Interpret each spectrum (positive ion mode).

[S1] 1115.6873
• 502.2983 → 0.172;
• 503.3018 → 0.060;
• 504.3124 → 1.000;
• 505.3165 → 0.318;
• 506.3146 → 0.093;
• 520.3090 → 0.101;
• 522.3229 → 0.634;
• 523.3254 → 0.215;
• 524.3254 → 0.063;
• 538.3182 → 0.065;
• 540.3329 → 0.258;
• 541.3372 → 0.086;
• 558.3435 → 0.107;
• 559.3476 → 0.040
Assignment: Ion formula C58H103N2O14S2+; adduct and structure open. Eluted at 4.8 min.

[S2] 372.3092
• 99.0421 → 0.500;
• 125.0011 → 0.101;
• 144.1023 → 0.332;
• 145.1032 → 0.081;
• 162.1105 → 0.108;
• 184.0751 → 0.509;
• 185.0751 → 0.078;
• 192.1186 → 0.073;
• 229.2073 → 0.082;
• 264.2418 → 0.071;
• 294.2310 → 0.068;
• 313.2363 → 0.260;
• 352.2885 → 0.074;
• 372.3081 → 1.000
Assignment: Neutral losses: C3H9N to 313.2363. Small ions: 144.1023 C7H14NO2+. Eluted at 5.5 min.

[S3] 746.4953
• 146.9814 → 0.053 C2H5NaO4P+;
• 184.0741 → 1.000;
• 185.0762 → 0.086;
• 186.0808 → 0.027;
• 563.4292 → 0.256;
• 564.3893 → 0.045;
• 564.4348 → 0.117;
• 565.4092 → 0.037;
• 567.4006 → 0.096;
• 687.4196 → 0.188 C34H65NaO10P+ (C3H9N lost);
• 688.4022 → 0.037;
• 691.3617 → 0.026;
• 691.4115 → 0.035;
• 746.5020 → 0.045
Assignment: Tentative composition C37H74NNaO10P+. Eluted at 7.5 min.

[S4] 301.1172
• 162.0537 → 0.154 C9H8NO2+;
• 198.0841 → 0.213;
• 210.0929 → 0.141;
• 212.0940 → 0.440 C13H12N2O+•;
• 213.1010 → 0.323 C13H13N2O+ (C3H4O3 lost);
• 226.0735 → 0.492 C13H10N2O2+•;
• 227.0830 → 0.337;
• 227.1148 → 0.503;
• 228.1083 → 0.205;
• 240.0884 → 0.496 C14H12N2O2+•;
• 241.0946 → 1.000;
• 242.1042 → 0.153 C14H14N2O2+•;
• 255.1105 → 0.841 C15H15N2O2+ (CH2O2 lost);
• 256.0981 → 0.626 C15H14NO3+ (CH3NO lost)
Assignment: Likely formula C16H16N2O4 ([M+H]+, ion C16H17N2O4+). Eluted at 3.3 min.
Chance of each structure: C=CC1=C(C)C(=CC2=NC(=O)C(CCC(=O)O)=C2C)NC1=O as [M+H]+ (0.08) | CCc1cc(=O)n(C)c2c1C(=O)C1=C(NC(O)C=C1C)C2=O as [M+H]+ (0.05) | C=CC1=C(C)C(=O)NC1(O)C=C1NC(=O)C(CCC(=O)O)=C1C as [M+H-H2O]+ (0.04) | CCN1C2=C(C(=O)c3c(C)cc(=O)[nH]c3C2=O)C(C)=CC1O as [M+H]+ (0.03) | other (0.80)

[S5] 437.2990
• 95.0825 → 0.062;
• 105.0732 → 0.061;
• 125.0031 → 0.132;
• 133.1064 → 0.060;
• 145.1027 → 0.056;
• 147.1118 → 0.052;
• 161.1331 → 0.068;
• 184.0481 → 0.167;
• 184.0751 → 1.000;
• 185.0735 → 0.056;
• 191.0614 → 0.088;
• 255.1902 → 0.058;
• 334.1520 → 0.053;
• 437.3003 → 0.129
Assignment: Small ions: 161.1331 C12H17+, 147.1118 C6H15N2O2+. Eluted at 6.2 min.

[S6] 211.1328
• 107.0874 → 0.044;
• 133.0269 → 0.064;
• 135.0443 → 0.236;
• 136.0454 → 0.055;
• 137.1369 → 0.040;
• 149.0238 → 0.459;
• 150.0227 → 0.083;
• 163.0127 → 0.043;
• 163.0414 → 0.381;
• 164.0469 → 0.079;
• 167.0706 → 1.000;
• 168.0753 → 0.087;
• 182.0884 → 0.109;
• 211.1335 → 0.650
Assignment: Tentative composition C12H19O3+. Eluted at 4.5 min.

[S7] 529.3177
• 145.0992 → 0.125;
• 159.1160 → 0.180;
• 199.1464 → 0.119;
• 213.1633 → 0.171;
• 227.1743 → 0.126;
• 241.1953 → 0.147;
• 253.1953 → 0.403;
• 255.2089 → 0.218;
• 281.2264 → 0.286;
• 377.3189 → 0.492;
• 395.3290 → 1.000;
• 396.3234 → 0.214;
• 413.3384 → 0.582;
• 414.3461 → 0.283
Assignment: Tentative composition C28H49O7S+. Another ion of the same compound would help confirm this. Some main peaks are unassigned, so the spectrum may be mixed. Eluted at 5.1 min.

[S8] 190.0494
• 116.0478 → 0.157;
• 134.0622 → 0.040;
• 144.0469 → 0.191;
• 161.9991 → 0.037;
• 162.0550 → 1.000 C9H8NO2+ (CO lost);
• 163.0559 → 0.081
Assignment: Likely formula C10H7NO3 ([M+H]+, ion C10H8NO3+). A better scan would help confirm this. Eluted at 1.2 min.
Chance of each structure for C10H7NO3 [M+H]+: Kynurenic acid, O=C(O)c1cc(=O)c2ccccc2[nH]1 (0.10) | 8-hydroxy-2-quinolinecarboxylic acid, O=C(O)c1ccc2cccc(O)c2n1 (0.03) | other (0.87)

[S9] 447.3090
• 97.0659 → 0.182;
• 143.0870 → 0.209;
• 145.1018 → 0.252 C11H13+;
• 227.1423 → 0.221 C16H19O+;
• 241.1591 → 0.400 C17H21O+;
• 241.1957 → 0.179 C18H25+;
• 267.1727 → 0.272;
• 268.1808 → 0.602 C19H24O+•;
• 269.1876 → 0.347 C19H25O+;
• 365.2791 → 0.231;
• 393.2753 → 0.520 C27H37O2+ (3 H2O lost);
• 394.2819 → 0.199;
• 411.2866 → 1.000 C27H39O3+ (2 H2O lost);
• 412.2925 → 0.286
Assignment: [M+H]+ of C27H42O5; a weak lead is 7alpha,12alpha-dihydroxy-3-oxocholest-4-en-27-oic acid, CC(CCCC(C)C1CCC2C3C(O)CC4=CC(=O)CCC4(C)C3CC(O)C12C)C(=O)O or something close to it. Eluted at 4.8 min.
Chance of each structure for C27H42O5 [M+H]+: 7alpha,12alpha-dihydroxy-3-oxocholest-4-en-27-oic acid, CC(CCCC(C)C1CCC2C3C(O)CC4=CC(=O)CCC4(C)C3CC(O)C12C)C(=O)O (0.40) | CC(CCC(=O)C(C)(C)O)C1CCC2C3C(O)CC4=CC(=O)CCC4(C)C3CC(O)C12C (0.05) | other (0.55)

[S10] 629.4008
• 163.0016 → 0.061;
• 167.0532 → 0.052;
• 181.0102 → 0.101 C6H6NaO5+;
• 184.0660 → 0.065;
• 199.0203 → 1.000 C6H8NaO6+;
• 223.0636 → 0.089;
• 225.0449 → 0.067;
• 285.0080 → 0.053;
• 299.0652 → 0.067;
• 355.0673 → 0.143;
• 359.0330 → 0.050;
• 453.3699 → 0.051 C29H50NaO2+;
• 454.3786 → 0.050;
• 629.4033 → 0.299 C35H58NaO8+ precursor
Assignment: Tentative composition C35H58NaO8+. Eluted at 8.2 min.

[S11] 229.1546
• 96.0577 → 0.024;
• 96.0853 → 0.030;
• 110.0758 → 0.039;
• 112.0528 → 0.083;
• 114.0609 → 0.047;
• 114.0879 → 0.024;
• 116.0671 → 0.019;
• 124.0765 → 0.026 C7H10NO+;
• 142.0863 → 0.574 C7H12NO2+ (C4H9NO lost);
• 143.0873 → 0.063;
• 152.0511 → 0.025;
• 167.0529 → 0.019;
• 181.0724 → 0.031;
• 229.1545 → 1.000 C11H21N2O3+ precursor
Assignment: Tentative composition C11H21N2O3+. A better scan would help confirm this. Eluted at 0.4 min.
Chance of each structure: Tmap, CC(C(=O)N1CCCC1C(=O)[O-])[N+](C)(C)C as [M]+ (0.30) | C[N+](C)(C)CCC(=O)N1CCCC1C(=O)O as [M]+ (in silico) (0.04) | other (0.66)

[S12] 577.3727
• 121.0648 → 0.121 C8H9O+;
• 123.0799 → 0.147 C8H11O+;
• 149.0969 → 0.140 C10H13O+;
• 161.0954 → 0.125 C11H13O+;
• 177.1274 → 0.180 C12H17O+;
• 189.1270 → 0.119 C13H17O+;
• 229.1586 → 0.166 C16H21O+;
• 247.2401 → 0.116 C18H31+;
• 365.3185 → 0.374 C27H41+;
• 366.3182 → 0.119;
• 383.3300 → 1.000 C27H43O+;
• 384.3318 → 0.326;
• 401.3404 → 0.384 C27H45O2+;
• 402.3405 → 0.168
Assignment: Tentative composition C33H53O8+. Eluted at 6.5 min.
Chance of each structure for C33H52O8 [M+H]+: 1-Hydroxyvitamin D3 3-glucopyranoside, C=C1C(=CC=C2CCCC3(C)C2CCC3C(C)CCCC(C)C)CC(OC2OC(C(=O)O)C(O)C(O)C2O)CC1O (0.18) | other (0.82)

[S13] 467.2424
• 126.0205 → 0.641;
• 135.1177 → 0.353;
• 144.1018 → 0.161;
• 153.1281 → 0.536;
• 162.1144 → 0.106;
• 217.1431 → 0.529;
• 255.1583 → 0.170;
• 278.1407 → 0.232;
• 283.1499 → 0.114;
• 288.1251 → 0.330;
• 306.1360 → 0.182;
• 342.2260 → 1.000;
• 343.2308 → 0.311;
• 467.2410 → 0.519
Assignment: Small ions: 153.1281 C10H17O+, 135.1177 C10H15+. Eluted at 3.2 min.

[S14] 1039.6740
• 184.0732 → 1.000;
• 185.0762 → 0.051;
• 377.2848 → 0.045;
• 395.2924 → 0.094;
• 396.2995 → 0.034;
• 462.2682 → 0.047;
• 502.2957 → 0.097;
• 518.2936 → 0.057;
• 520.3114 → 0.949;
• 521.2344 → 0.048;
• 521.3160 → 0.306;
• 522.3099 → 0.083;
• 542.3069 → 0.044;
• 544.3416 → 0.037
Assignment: Tentative composition C52H101N2O14P2+. Another ion of the same compound would help confirm this. Some main peaks are unassigned, so the spectrum may be mixed. Eluted at 5.7 min.

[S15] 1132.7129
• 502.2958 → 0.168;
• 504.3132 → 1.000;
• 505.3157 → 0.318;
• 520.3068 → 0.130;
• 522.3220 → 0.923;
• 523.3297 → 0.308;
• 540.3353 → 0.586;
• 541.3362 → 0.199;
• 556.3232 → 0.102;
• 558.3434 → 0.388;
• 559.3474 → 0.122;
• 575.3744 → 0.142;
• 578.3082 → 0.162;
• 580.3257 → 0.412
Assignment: Ion formula C58H106N3O14S2+; adduct and structure open. Another ion of the same compound would help confirm this. Some main peaks are unassigned, so the spectrum may be mixed. Eluted at 4.8 min.

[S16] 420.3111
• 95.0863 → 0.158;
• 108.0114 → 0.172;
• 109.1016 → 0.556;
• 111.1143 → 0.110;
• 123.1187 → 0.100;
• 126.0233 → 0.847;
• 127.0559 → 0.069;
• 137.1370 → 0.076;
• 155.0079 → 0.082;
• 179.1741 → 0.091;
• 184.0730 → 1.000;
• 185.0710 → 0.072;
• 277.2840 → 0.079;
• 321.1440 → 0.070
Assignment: Small ions: 109.1016 C8H13+, 95.0863 C7H11+. Eluted at 7.4 min.

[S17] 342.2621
• 101.0615 → 0.079;
• 121.1030 → 0.109;
• 144.1020 → 0.236 C7H14NO2+;
• 145.1069 → 0.085;
• 157.0514 → 0.062;
• 163.1467 → 0.088 C12H19+;
• 181.1598 → 0.726;
• 182.1620 → 0.102;
• 199.1687 → 1.000 C12H23O2+;
• 200.1730 → 0.131;
• 283.1885 → 0.615 C16H27O4+ (C3H9N lost);
• 284.1895 → 0.118;
• 285.1929 → 0.075;
• 342.2622 → 0.608 C19H36NO4+ precursor
Assignment: Tentative composition C19H36NO4+. A better scan would help confirm this. Eluted at 4.8 min.

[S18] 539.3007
• 184.0744 → 0.037;
• 201.1622 → 0.043;
• 215.1790 → 0.022;
• 282.2790 → 0.067;
• 379.3003 → 0.031;
• 381.3107 → 0.020;
• 441.3303 → 0.214 C27H46NaO3+ (H2O4S lost);
• 442.3395 → 0.068;
• 459.3416 → 1.000 C27H48NaO4+ (SO3 lost);
• 460.3462 → 0.288;
• 461.3502 → 0.050;
• 477.3519 → 0.042;
• 504.3109 → 0.033;
• 506.3314 → 0.040
Assignment: Likely formula C27H48O7S ([M+Na]+, ion C27H48NaO7S+). Eluted at 5.4 min.

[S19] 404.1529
• 224.0818 → 0.026;
• 232.0824 → 0.026 C9H14NO6+;
• 242.0975 → 0.243 C9H17NNaO5+;
• 287.1083 → 0.181 C11H20NaO7+;
• 288.1017 → 0.040;
• 301.0360 → 0.029;
• 311.0733 → 0.028;
• 333.0905 → 0.029;
• 387.1176 → 0.025;
• 404.1512 → 1.000 C15H27NNaO10+ precursor
Assignment: Likely formula C15H27NO10 ([M+Na]+, ion C15H27NNaO10+). A better scan would help confirm this. Eluted at 0.7 min.
Chance of each structure for C15H27NO10 [M+Na]+: CC(C)(COC1OC(CO)C(O)C(O)C1O)C(O)C(=O)NCCC(=O)O (0.15) | other (0.85)

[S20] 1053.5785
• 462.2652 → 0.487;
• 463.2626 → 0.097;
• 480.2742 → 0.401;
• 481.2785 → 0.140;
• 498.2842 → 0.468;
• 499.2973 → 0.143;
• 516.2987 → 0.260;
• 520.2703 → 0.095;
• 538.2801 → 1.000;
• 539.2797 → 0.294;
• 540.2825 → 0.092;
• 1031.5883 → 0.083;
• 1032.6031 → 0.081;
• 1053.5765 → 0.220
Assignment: Ion formula C52H90N2NaO14S2+; adduct and structure open. Eluted at 4.3 min.

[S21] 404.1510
• 140.0715 → 0.058 C7H10NO2+;
• 143.1194 → 0.049;
• 145.0592 → 0.066;
• 148.0787 → 0.050;
• 225.0954 → 0.054 C8H17O7+;
• 242.1053 → 0.106;
• 243.1442 → 0.045;
• 271.0878 → 0.059;
• 284.1084 → 0.052 C11H19NNaO6+;
• 287.1113 → 0.217;
• 288.0737 → 0.052;
• 322.0939 → 0.045;
• 333.1147 → 0.071;
• 404.1482 → 1.000 C15H27NNaO10+ precursor
Assignment: Likely formula C15H27NO10 ([M+Na]+, ion C15H27NNaO10+). A better scan would help confirm this. Eluted at 0.7 min.
Chance of each structure for C15H27NO10 [M+Na]+: CC(C)(COC1OC(CO)C(O)C(O)C1O)C(O)C(=O)NCCC(=O)O (0.15) | other (0.85)

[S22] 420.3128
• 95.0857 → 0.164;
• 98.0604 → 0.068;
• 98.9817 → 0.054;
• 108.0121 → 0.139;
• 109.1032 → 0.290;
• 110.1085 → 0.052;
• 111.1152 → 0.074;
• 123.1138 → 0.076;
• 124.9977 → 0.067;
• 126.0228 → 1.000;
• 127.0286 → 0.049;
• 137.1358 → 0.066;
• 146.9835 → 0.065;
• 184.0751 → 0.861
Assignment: Small ions: 98.0604 C5H8NO+, 95.0857 C7H11+. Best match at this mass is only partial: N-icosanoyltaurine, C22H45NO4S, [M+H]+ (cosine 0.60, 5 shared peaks). Eluted at 7.4 min.

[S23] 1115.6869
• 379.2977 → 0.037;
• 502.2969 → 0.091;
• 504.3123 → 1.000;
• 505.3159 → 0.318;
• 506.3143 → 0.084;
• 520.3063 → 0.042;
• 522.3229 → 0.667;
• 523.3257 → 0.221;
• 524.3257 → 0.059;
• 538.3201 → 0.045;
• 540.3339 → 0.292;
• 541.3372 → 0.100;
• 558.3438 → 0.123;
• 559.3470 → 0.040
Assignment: Ion formula C58H103N2O14S2+; adduct and structure open. Eluted at 4.8 min.

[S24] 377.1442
• 126.0192 → 0.033;
• 157.0900 → 0.027;
• 172.0443 → 0.032;
• 172.0853 → 0.161 C10H10N3+;
• 190.0904 → 0.055;
• 196.0937 → 0.038;
• 200.0880 → 0.071 C4H14N3O6+;
• 216.0740 → 0.196 C8H12N2O5+•;
• 218.0880 → 0.062;
• 243.0866 → 1.000;
• 244.0853 → 0.097 C16H10N3+;
• 313.1105 → 0.041;
• 359.1329 → 0.029;
• 377.1430 → 0.218 C17H21N4O6+ precursor
Assignment: Likely Riboflavin, Cc1cc2nc3c(=O)[nH]c(=O)nc-3n(CC(O)C(O)C(O)CO)c2cc1C (C17H20N4O6, [M+H]+). Eluted at 2.7 min.
Chance of each structure for C17H20N4O6 [M+H]+: Riboflavin, Cc1cc2nc3c(=O)[nH]c(=O)nc-3n(CC(O)C(O)C(O)CO)c2cc1C (0.89) | other (0.11)

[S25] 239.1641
• 119.0837 → 0.054;
• 126.0215 → 0.177;
• 131.0859 → 0.055 C10H11+;
• 143.0879 → 0.072;
• 145.1020 → 0.057 C11H13+ (C3H10O3 lost);
• 155.0807 → 0.054;
• 157.0984 → 0.069;
• 167.0706 → 0.791 C9H11O3+ (C5H12 lost);
• 168.0756 → 0.112;
• 182.0936 → 0.133 C10H14O3+•;
• 185.1326 → 0.086 C14H17+ (3 H2O lost);
• 195.1157 → 0.054;
• 199.1467 → 0.070;
• 239.1650 → 1.000 C14H23O3+ precursor
Assignment: Tentative composition C14H23O3+. Eluted at 4.1 min.

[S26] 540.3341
• 161.1317 → 0.067 C12H17+;
• 184.0728 → 0.070;
• 201.1622 → 0.153 C15H21+;
• 215.1803 → 0.092 C16H23+;
• 351.3035 → 0.057 C26H39+;
• 379.2976 → 0.158 C27H39O+;
• 381.3093 → 0.055;
• 441.3311 → 0.204;
• 442.3396 → 0.063;
• 459.3425 → 1.000 C29H47O4+ (H3NO2S lost);
• 460.3467 → 0.328;
• 461.3419 → 0.057;
• 504.3109 → 0.144 C29H46NO4S+ (2 H2O lost);
• 506.3250 → 0.087
Assignment: Tentative composition C29H50NO6S+. Eluted at 5.4 min.

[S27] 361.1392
• 199.1212 → 0.155 C13H15N2+;
• 200.0990 → 0.243;
• 213.0984 → 0.178 C10H15NO4+•;
• 227.0873 → 0.109;
• 227.1194 → 0.243;
• 241.0954 → 0.137 C14H13N2O2+;
• 255.1110 → 0.447 C15H15N2O2+;
• 273.1232 → 1.000 C15H17N2O3+ (C3H4O3 lost);
• 274.1271 → 0.206;
• 283.1096 → 0.324;
• 301.1160 → 0.259 C16H17N2O4+ (C2H4O2 lost);
• 302.1247 → 0.135 C16H18N2O4+•;
• 315.1349 → 0.094 C17H19N2O4+ (CH2O2 lost);
• 361.1411 → 0.118 C18H21N2O6+ precursor
Assignment: Likely formula C18H20N2O6 ([M+H]+, ion C18H21N2O6+). Eluted at 3.1 min.

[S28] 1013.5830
• 337.2495 → 0.207;
• 355.2617 → 0.109 C24H35O2+;
• 462.2656 → 1.000;
• 463.2677 → 0.317;
• 464.2762 → 0.195;
• 465.2731 → 0.050;
• 480.2760 → 0.794;
• 481.2772 → 0.206;
• 482.2815 → 0.072;
• 498.2878 → 0.894;
• 499.2899 → 0.289;
• 500.2874 → 0.070;
• 516.2984 → 0.067;
• 538.2781 → 0.050
Assignment: Tentative composition C52H89N2O13S2+. Another ion of the same compound would help confirm this. Eluted at 4.3 min.

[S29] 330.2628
• 121.1047 → 0.081;
• 133.1016 → 0.112 C10H13+;
• 144.0839 → 0.289;
• 144.1020 → 0.488 C7H14NO2+;
• 145.1059 → 0.085;
• 151.1449 → 0.083;
• 169.1608 → 0.196;
• 187.1666 → 0.195;
• 268.1918 → 0.093 C15H26NO3+ (C3H10O lost);
• 269.1715 → 0.152;
• 271.1897 → 0.821 C15H27O4+ (C3H9N lost);
• 272.1899 → 0.124;
• 328.2515 → 0.132;
• 330.2652 → 1.000 C18H36NO4+ precursor
Assignment: Likely the lipid CAR 11:0 (C18H35NO4, [M+H]+). Eluted at 4.7 min.

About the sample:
Source given for the study: animalia
Mass spectrometer: maXis
Preparation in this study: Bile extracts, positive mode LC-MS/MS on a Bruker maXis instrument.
Method: positive mode LC-MS/MS, maXis
Material: bile
Data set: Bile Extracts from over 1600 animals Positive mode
Keywords: Bile Acids, Animals, Bile Salts
Repository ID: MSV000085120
